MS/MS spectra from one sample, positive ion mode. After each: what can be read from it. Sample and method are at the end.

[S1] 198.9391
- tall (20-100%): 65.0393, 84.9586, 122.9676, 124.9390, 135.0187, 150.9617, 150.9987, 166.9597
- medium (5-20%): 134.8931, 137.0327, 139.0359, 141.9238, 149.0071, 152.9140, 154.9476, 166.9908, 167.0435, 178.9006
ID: Neutral losses: CO2 to 154.9476, C2H2O3 to 124.9390. Retention 640 s.

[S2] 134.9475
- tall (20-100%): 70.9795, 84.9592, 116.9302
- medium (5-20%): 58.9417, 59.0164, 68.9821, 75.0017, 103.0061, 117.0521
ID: Reads as inorganic or metal-containing ion. Confidence 0.80. Retention 644 s.

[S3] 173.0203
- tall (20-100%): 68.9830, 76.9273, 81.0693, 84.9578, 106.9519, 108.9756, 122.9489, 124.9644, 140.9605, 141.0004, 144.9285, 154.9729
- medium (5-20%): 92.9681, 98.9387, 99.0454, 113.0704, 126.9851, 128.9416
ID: Reads as inorganic or metal-containing ion. This scan alone may not settle the call. Confidence 0.78. Retention 652 s.

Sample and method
Acquired on: 6545 Q-TOF LC/MS
Run type: blank
Project: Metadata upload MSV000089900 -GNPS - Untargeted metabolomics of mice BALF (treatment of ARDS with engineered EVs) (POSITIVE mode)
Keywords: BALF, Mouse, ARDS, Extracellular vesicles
